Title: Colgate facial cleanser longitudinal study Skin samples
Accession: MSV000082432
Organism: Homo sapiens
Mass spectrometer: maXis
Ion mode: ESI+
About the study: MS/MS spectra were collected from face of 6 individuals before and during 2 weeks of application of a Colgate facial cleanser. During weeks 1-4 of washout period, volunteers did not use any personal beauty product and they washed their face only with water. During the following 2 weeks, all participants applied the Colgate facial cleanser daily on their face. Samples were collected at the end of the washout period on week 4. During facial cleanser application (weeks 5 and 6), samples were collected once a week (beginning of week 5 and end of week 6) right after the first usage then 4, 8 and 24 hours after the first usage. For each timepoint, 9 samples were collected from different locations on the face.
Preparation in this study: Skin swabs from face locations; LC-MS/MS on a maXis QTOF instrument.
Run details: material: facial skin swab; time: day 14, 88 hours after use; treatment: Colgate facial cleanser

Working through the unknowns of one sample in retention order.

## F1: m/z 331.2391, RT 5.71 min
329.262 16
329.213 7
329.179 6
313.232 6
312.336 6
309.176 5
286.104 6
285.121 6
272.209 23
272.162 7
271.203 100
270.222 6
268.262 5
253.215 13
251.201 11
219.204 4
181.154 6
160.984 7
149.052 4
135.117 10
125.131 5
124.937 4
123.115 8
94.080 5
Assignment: Fragments with one fitting formula: 135.117 C10H15+. Ranked ion formulas (unconfirmed): C20H31N2O2+, score 0.39. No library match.

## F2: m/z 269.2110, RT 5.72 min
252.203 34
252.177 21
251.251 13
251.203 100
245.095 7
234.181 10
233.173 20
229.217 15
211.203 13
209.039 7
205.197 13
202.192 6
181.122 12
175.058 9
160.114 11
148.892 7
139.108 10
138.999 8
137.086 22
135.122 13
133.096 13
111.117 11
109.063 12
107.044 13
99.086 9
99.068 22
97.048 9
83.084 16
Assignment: Best ion formula, uncertain: C16H29O3+. A better scan would help confirm this. Much of the strong signal is not assigned to this ion.

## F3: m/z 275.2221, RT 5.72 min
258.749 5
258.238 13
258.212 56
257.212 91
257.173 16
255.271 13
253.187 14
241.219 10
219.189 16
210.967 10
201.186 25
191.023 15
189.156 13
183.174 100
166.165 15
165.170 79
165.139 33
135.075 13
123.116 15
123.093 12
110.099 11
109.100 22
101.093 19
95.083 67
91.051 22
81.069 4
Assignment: Tentatively the lipid MG 12:0 (C15H30O4, [M+H]+). Much of the strong signal is not assigned to this ion.

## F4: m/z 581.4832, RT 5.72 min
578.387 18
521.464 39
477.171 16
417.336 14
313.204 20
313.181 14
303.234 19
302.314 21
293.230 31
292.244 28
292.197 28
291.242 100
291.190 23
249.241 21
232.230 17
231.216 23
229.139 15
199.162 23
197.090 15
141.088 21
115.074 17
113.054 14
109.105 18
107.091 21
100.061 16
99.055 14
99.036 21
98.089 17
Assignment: Possibly a dimer of the ion at 291.242. Mass differences fit C2H4O2 to 521.464. Fragments with one fitting formula: 99.055 C4H7N2O+. No formula scored well. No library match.

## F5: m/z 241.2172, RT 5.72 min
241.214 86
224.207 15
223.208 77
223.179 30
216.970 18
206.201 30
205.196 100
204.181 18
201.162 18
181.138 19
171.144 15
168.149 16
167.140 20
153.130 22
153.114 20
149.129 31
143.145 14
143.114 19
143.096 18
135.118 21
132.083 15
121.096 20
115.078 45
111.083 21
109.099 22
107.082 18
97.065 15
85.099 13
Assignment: Best ion formula, uncertain: C15H29O2+. Much of the strong signal is not assigned to this ion.

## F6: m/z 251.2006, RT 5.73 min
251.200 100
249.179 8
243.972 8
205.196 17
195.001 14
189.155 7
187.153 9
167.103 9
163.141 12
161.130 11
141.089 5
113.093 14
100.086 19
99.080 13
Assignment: Best ion formula, uncertain: C16H27O2+. A better scan would help confirm this.

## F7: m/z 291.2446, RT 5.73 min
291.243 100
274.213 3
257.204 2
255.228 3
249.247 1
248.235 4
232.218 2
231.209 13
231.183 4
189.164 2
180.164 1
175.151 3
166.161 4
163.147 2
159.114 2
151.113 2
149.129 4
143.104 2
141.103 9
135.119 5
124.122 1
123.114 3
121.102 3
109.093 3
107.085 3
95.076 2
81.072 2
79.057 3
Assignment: Best ion formula, uncertain: C18H31N2O+. A better scan would help confirm this.

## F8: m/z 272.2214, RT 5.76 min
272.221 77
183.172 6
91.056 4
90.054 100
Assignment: C15H30NO3+; most likely C15H29NO3 as [M+H]+. No structure assigned. A better scan would help confirm this.
Candidates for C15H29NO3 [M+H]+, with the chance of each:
  0.08 N-Dodecanoyl-N-methylglycine, CCCCCCCCCCCC(=O)N(C)CC(=O)O
  0.05 2-(dodecanoylamino)propanoic acid, CCCCCCCCCCCC(=O)NC(C)C(=O)O
  0.87 not listed
Assigned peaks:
  272.221 C15H30NO3+ precursor
  90.054 C3H8NO2+

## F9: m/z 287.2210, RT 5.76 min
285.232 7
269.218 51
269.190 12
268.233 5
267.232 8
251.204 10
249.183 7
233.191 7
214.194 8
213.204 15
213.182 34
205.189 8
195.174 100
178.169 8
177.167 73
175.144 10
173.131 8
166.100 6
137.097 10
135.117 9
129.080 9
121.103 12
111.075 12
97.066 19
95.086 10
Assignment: C16H31O4+; most likely C16H30O4 as [M+H]+. No structure assigned. Much of the strong signal is not assigned to this ion.

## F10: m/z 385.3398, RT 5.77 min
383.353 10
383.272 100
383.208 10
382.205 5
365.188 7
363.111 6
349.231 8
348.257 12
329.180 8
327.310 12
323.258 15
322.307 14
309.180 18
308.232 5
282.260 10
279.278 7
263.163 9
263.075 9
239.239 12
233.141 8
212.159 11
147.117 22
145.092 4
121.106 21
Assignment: Best ion formula, uncertain: C22H45N2O3+. A better scan would help confirm this. Much of the strong signal is not assigned to this ion.

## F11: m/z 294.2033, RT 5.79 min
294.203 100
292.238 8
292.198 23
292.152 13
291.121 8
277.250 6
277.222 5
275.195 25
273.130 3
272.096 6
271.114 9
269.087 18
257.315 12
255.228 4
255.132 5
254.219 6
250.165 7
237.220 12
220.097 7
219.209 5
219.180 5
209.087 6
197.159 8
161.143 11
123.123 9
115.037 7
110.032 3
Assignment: Best ion formula, uncertain: C17H28NO3+. A better scan would help confirm this.

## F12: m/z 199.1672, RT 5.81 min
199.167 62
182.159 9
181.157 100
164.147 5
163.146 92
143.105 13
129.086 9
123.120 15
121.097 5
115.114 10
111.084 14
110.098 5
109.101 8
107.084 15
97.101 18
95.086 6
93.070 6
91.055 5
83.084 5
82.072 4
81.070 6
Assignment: Mass differences fit H2O to 181.157, 2 H2O to 163.146, C4H8 to 143.105. Fragments with one fitting formula: 81.070 C6H9+. No formula scored well. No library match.

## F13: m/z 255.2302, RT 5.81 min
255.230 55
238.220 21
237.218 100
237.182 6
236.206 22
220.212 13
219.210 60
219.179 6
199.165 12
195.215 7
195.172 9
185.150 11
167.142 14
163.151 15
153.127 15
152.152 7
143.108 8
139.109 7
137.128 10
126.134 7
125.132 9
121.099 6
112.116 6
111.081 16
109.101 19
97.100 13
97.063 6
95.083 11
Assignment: Composition C16H31O2+; not identified further.

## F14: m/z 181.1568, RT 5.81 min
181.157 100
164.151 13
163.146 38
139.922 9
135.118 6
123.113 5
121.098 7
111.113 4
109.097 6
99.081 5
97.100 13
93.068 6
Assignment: Best ion formula, uncertain: C12H21O+. A better scan would help confirm this.

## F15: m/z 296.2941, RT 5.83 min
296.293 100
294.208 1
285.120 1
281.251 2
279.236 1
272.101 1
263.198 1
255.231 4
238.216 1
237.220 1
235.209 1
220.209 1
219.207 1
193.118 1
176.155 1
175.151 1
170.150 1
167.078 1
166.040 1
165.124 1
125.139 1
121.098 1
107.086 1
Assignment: Best ion formula, uncertain: C19H38NO+. A better scan would help confirm this.

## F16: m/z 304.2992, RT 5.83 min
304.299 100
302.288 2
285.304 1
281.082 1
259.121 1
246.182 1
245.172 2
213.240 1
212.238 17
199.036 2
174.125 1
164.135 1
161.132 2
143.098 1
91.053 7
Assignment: [M]+ of C21H38N; a weak lead is Benzododecinium, CCCCCCCCCCCC[N+](C)(C)Cc1ccccc1 or something close to it. A better scan would help confirm this.
Candidates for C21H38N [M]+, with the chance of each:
  0.61 Benzododecinium, CCCCCCCCCCCC[N+](C)(C)Cc1ccccc1
  0.06 benzyl-decyl-diethylazanium, CCCCCCCCCC[N+](CC)(CC)Cc1ccccc1
  0.33 not listed
Assigned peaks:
  304.299 C21H38N+ precursor
  212.238 C14H30N+
  161.132 C12H17+
  91.053 C7H7+

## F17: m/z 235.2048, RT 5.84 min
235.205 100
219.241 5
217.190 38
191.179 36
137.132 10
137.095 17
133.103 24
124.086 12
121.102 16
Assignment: Composition C16H27O+; not identified further.
Candidates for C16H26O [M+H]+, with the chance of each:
  0.11 CC1=CCC2C(C)(C)CCCC2(C)C1CC=O
  0.04 C=C1CC2(C)OC3(CC2C(C)C)C(C)CCC13
  0.85 not listed
Assigned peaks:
  235.205 C16H27O+ precursor
  191.179 C14H23+
  137.132 C10H17+
  137.095 C9H13O+
  121.102 C9H13+

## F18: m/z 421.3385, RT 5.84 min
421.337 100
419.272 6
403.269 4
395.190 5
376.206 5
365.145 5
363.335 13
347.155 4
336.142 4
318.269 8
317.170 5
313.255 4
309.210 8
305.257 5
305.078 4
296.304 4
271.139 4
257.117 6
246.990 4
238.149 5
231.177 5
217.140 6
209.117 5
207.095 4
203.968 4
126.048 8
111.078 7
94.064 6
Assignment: Best ion formula, uncertain: C23H46N2NaO3+. A better scan would help confirm this.

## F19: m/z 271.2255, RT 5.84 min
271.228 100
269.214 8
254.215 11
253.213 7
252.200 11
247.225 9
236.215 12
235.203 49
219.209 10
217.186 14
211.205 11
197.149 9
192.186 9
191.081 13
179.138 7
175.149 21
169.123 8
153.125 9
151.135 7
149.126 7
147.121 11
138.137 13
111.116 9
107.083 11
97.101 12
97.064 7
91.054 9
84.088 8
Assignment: Best ion formula, uncertain: C16H31O3+.
